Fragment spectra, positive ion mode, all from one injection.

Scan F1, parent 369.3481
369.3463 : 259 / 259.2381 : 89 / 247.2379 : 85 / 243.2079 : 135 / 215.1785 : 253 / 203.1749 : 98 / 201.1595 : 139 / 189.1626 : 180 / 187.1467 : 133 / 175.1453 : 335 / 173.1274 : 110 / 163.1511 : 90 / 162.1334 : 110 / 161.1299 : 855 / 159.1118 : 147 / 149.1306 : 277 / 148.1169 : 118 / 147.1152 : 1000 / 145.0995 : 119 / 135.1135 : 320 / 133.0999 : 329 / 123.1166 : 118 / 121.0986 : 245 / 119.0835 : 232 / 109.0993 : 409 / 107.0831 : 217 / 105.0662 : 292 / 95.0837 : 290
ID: [M+H-2H2O]+ of C27H48O2; a weak lead is 5beta-cholestane-3alpha,7alpha-diol, CC(C)CCCC(C)C1CCC2C3C(O)CC4CC(O)CCC4(C)C3CCC12C or something close to it. Likely class: Steroids and steroid derivatives. (p = 0.51). Retention time: 554 s.
Ranked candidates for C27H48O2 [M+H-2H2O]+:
- 5-beta-cholestan-3-beta,6-beta-diol, CC(C)CCCC(C)C1CCC2C3CC(O)C4CC(O)CCC4(C)C3CCC12C: 0.13
- CC(C)CCCC(C)C1CCC2C3CCC4CC(O)CC(O)C4(C)C3CCC12C: 0.06
- 5beta-cholestane-3alpha,7alpha-diol, CC(C)CCCC(C)C1CCC2C3C(O)CC4CC(O)CCC4(C)C3CCC12C: 0.05
- 5alpha-Hydroxycholesterol, CC(C)CCCC(C)C1CCC2C3CCC4(O)CC(O)CCC4(C)C3CCC12C: 0.05
- none of these: 0.71
Fragment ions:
- 369.3463: C27H45+ (precursor)
- 259.2381: C19H31+
- 243.2079: C18H27+
- 215.1785: C16H23+
- 189.1626: C14H21+
- 187.1467: C14H19+
- 175.1453: C13H19+
- 149.1306: C11H17+
- 147.1152: C11H15+
- 145.0995: C11H13+
- 133.0999: C10H13+
- 123.1166: C9H15+
- 119.0835: C9H11+
- 109.0993: C8H13+
- 95.0837: C7H11+

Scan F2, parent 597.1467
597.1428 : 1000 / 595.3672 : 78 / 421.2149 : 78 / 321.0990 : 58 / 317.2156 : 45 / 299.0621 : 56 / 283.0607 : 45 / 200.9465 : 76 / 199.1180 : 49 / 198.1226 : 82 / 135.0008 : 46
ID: Reads as siloxane background ion. A better scan would help confirm this. (p = 0.93). Retention time: 534 s.

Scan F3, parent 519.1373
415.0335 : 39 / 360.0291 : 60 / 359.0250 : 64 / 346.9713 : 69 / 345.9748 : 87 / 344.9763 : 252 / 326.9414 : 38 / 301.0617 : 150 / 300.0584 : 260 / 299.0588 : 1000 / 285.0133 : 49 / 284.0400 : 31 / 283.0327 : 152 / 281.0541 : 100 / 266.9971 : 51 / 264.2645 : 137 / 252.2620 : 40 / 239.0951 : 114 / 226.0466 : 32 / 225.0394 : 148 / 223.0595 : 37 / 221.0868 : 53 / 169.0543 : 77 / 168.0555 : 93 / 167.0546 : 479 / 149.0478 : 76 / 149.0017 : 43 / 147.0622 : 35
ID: Reads as siloxane background ion. (p = 0.95). Retention time: 562 s.

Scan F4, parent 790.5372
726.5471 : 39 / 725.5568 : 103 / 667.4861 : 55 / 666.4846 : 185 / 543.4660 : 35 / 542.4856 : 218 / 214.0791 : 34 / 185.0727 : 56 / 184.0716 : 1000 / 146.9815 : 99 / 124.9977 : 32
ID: Ion formula probably C45H77NO8P+. Retention time: 546 s.

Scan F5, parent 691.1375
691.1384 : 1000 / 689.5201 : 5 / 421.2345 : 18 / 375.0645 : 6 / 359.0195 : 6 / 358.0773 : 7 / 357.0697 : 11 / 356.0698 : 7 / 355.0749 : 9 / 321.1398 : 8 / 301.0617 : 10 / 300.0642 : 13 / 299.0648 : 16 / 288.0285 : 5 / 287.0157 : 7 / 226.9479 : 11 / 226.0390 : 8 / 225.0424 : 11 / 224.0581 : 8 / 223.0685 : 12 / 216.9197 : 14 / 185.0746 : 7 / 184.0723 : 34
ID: Reads as inorganic or metal-containing ion. A better scan would help confirm this. (p = 0.78). Retention time: 549 s.

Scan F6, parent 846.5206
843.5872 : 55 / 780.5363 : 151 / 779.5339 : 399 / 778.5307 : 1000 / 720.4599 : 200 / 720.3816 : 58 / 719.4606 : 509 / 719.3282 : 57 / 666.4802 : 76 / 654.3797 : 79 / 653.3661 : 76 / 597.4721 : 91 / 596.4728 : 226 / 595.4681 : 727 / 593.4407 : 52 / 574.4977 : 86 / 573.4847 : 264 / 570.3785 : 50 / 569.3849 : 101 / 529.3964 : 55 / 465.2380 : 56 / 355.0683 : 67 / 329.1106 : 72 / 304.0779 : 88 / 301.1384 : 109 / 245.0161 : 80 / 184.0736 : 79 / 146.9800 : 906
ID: Ion formula probably C45H78NNaO10P+. This ion alone may not settle the call. (p = 0.60). Retention time: 564 s.
Fragment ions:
- 720.3816: C36H60NNaO10P+
- 654.3797: C36H58NNaO6P+
- 245.0161: C7H11NaO6P+
- 146.9800: C2H5NaO4P+

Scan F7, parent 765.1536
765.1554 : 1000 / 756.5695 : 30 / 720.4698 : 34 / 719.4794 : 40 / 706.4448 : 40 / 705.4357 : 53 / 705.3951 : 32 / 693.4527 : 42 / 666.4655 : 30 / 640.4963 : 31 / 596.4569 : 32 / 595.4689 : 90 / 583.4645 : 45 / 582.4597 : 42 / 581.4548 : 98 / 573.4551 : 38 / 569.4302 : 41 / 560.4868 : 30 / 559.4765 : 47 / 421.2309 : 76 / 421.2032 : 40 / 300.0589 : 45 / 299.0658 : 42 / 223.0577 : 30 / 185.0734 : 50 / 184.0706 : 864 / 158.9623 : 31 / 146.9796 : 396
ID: Reads as siloxane background ion. A better scan would help confirm this. (p = 0.93). Retention time: 576 s.

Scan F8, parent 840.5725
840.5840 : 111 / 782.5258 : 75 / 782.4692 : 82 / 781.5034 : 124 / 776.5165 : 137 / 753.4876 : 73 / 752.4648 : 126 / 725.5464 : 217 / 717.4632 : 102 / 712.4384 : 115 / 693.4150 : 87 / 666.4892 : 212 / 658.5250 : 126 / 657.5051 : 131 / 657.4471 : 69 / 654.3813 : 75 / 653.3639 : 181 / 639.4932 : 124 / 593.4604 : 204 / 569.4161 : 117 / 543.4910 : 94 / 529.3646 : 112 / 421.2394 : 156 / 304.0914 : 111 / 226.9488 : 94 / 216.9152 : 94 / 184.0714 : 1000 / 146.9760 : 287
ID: Ion formula probably C46H83NO10P+. (p = 0.76). Retention time: 544 s.
Fragment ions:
- 782.5258: C43H77NO9P+ loss of C3H6O
- 776.5165: C44H75NO8P+ loss of C2H8O2
- 717.4632: C38H70O10P+
- 543.4910: C33H67O5+
- 304.0914: C12H19NO6P+

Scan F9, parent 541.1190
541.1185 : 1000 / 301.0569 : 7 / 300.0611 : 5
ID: Reads as siloxane background ion. A better scan would help confirm this. (p = 0.93). Retention time: 559 s.

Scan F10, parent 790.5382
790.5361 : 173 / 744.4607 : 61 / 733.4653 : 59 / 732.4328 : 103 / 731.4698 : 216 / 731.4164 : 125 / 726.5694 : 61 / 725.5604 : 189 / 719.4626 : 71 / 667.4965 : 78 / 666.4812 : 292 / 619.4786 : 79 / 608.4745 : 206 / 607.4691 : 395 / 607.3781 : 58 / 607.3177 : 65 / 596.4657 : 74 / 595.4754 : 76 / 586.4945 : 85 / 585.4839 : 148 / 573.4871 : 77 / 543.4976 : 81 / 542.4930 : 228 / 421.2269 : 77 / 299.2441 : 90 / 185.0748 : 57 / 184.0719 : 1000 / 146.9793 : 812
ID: Ion formula probably C45H77NO8P+. Retention time: 569 s.
Fragment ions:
- 790.5361: C45H77NO8P+ (precursor)
- 719.4626: C41H68O8P+ loss of C4H9N
- 666.4812: C38H69NO6P+
- 619.4786: C38H68O4P+
- 585.4839: C38H65O4+

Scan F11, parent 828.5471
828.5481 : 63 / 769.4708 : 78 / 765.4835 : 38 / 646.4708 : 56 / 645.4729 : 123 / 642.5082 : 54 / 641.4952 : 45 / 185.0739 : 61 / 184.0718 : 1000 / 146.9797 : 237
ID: Probably PC 40:9, C48H78NO8P, as [M+H]+. (p = 0.75). Retention time: 553 s.
Fragment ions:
- 828.5481: C48H79NO8P+ (precursor)
- 769.4708: C45H70O8P+ loss of C3H9N

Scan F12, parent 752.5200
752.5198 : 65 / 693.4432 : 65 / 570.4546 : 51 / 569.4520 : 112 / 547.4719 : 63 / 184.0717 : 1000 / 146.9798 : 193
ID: A weak lead: PC 34:5, C42H74NO8P, [M+H]+. (p = 0.50). Retention time: 559 s.
Fragment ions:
- 752.5198: C42H75NO8P+ (precursor)
- 693.4432: C39H66O8P+ loss of C3H9N

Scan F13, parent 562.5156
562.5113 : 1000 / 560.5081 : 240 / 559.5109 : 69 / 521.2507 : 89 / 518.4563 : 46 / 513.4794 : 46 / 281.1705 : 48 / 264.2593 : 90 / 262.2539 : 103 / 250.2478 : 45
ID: Ion formula probably C36H68NO3+. Retention time: 576 s.

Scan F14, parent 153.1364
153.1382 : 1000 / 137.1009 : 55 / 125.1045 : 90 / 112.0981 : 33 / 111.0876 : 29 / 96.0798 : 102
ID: Ion formula C9H17N2+; adduct and structure open. Retention time: 570 s.

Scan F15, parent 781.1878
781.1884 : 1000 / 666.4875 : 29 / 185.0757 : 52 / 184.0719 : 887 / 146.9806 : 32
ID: Reads as siloxane background ion. A better scan would help confirm this. (p = 0.93). Retention time: 539 s.

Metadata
Source given for the study: animalia
Acquired on: maXis
Preparation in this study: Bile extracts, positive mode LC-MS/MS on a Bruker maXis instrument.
This injection: method: positive mode LC-MS/MS, maXis; material: bile
Project: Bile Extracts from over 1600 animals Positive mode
